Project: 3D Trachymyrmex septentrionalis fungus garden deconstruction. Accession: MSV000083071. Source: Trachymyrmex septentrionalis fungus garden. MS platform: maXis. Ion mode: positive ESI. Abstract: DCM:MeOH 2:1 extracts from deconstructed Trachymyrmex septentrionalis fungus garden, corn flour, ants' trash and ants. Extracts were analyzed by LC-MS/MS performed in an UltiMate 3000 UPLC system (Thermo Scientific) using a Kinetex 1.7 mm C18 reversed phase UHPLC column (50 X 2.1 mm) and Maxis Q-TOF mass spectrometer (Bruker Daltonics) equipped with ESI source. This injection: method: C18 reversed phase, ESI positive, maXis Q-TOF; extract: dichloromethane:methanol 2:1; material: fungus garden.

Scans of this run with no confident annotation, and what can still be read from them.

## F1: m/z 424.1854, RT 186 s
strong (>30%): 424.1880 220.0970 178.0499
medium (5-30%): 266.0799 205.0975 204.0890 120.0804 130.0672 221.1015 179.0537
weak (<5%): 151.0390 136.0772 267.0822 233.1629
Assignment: C23H26N3O5+; most likely C23H25N3O5 as [M+H]+. No structure assigned. A better scan would help confirm this. Confidence 0.73.
Peak formulas, by exact mass: 120.0804 C8H10N+; 136.0772 C8H10NO+; 151.0390 C8H7O3+; 178.0499 C9H8NO3+; 204.0890 C11H12N2O2+•; 205.0975 C11H13N2O2+; 220.0970 C12H14NO3+; 266.0799 C11H12N3O5+; 424.1880 C23H26N3O5+ precursor

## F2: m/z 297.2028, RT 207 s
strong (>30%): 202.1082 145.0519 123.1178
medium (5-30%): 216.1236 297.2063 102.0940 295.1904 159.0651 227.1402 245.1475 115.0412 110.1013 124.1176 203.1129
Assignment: No formula scored well. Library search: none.

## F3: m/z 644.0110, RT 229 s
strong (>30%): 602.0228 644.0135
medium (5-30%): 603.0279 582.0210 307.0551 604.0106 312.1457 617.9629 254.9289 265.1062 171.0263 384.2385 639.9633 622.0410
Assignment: No formula scored well. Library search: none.

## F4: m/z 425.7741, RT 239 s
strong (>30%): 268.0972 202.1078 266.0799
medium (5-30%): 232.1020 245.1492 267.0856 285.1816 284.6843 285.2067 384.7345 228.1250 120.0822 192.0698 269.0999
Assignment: Low-mass fragments fit 120.0822 C8H10N+. No formula scored well. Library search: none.

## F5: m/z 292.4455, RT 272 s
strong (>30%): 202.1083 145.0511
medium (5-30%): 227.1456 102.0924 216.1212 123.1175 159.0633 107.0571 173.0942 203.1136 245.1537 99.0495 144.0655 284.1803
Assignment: No formula scored well. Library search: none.

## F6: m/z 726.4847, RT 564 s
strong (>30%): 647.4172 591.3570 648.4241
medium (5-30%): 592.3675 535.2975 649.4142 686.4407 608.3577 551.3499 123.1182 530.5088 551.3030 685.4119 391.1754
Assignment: Low-mass fragments fit 123.1182 C9H15+. No formula scored well. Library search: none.

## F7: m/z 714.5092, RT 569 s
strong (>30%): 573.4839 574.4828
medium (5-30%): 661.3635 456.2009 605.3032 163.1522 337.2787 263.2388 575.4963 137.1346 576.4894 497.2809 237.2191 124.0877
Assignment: C39H73NO8P+; most likely C39H72NO8P as [M+H]+. No structure assigned. Class: Glycerophospholipids. Confidence 0.75.
Peak formulas, by exact mass: 263.2388 C18H31O+; 337.2787 C24H35N+•; 574.4828 C36H64NO4+

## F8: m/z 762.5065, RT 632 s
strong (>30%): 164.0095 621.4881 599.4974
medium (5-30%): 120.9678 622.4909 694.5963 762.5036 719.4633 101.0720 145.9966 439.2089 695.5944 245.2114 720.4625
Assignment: Best ion formula, uncertain: C43H73NO8P+.

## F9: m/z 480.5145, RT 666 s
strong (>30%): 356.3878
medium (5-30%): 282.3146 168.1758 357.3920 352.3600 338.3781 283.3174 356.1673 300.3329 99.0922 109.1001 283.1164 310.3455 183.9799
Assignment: Best ion formula, uncertain: C32H66NO+. Confidence 0.73.
Peak formulas, by exact mass: 168.1758 C11H22N+; 282.3146 C19H40N+; 338.3781 C23H48N+; 352.3600 C23H46NO+; 356.3878 C23H50NO+
